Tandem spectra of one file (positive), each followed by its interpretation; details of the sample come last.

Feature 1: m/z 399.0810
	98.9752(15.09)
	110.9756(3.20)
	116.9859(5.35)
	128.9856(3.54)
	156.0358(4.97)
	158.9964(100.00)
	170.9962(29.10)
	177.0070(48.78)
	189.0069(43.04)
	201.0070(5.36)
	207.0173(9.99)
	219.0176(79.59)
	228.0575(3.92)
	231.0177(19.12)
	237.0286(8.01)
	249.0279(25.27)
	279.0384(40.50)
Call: Reads as metal adduct ion. Confidence 0.83. RT 0.3 min.

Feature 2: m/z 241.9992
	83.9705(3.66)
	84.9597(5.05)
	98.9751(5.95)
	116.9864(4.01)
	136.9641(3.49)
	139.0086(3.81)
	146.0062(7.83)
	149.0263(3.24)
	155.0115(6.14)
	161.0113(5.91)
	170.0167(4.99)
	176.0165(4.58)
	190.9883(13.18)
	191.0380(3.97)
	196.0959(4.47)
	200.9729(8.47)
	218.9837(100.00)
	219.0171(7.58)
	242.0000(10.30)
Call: Reads as inorganic or metal-containing ion. A better scan would help confirm this. Confidence 0.78. RT 0.3 min.

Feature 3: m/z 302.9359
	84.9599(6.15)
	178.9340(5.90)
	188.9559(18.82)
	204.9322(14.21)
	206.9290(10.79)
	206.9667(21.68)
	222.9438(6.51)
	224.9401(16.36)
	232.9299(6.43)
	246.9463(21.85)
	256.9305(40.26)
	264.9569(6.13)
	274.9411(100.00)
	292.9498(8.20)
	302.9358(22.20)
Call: Reads as inorganic or metal-containing ion. Confidence 0.80. RT 0.2 min.

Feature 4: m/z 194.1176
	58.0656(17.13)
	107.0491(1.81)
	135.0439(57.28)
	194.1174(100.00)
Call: Likely formula C11H16NO2 ([M]+, ion C11H16NO2+). Confidence 0.88. RT 0.0 min.
Peaks:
58.0656: C3H8N+ (C8H8O2 lost)
135.0439: C8H7O2+ (C3H9N lost)
194.1174: C11H16NO2+ precursor
Structure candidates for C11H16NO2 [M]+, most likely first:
(4-carboxyphenyl)methyl-trimethylazanium, C[N+](C)(C)Cc1ccc(C(=O)O)cc1 52%
(3-carboxyphenyl)methyl-trimethylazanium, C[N+](C)(C)Cc1cccc(C(=O)O)c1 6%
something else 42%

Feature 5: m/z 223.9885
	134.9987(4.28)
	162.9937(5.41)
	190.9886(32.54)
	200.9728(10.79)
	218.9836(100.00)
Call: Reads as metal adduct ion. Confidence 0.58. RT 0.2 min.

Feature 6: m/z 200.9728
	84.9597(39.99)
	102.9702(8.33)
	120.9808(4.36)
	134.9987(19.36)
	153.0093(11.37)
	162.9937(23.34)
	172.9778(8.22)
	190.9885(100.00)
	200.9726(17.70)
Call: Reads as calcium adduct ion (CaC8H3NO3+). Confidence 0.93. RT 0.2 min.

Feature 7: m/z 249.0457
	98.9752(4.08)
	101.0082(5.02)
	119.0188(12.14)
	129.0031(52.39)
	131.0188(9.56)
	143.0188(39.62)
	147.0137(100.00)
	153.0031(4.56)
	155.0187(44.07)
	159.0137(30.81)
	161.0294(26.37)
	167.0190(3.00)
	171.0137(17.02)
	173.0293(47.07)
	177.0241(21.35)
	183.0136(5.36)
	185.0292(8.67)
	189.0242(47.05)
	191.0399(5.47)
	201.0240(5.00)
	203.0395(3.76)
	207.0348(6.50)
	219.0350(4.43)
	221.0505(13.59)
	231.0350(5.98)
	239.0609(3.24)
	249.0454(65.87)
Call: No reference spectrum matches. No confident formula. Mass differences fit CO to 221.0505, C2H4O2 to 189.0242. RT 0.3 min.

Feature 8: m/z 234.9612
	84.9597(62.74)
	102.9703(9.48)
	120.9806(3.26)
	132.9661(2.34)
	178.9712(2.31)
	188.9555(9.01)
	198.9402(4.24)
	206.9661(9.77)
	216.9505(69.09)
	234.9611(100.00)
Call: Reads as inorganic or metal-containing ion. Confidence 0.80. RT 0.2 min.

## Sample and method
Sample origin: Homo sapiens
MS platform: Q Exactive
Study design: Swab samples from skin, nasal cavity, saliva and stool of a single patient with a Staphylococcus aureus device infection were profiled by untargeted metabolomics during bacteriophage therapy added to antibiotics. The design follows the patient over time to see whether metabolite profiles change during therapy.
Sample metadata: method: C18 reverse phase, positive ESI, Q Exactive; treatment: bacteriophage therapy with antibiotics; material: nasal cavity swab; time: day 32; clinical group: Staphylococcus aureus device infection; extract: ethanol-water (1:1)
Project: Bacteriophage
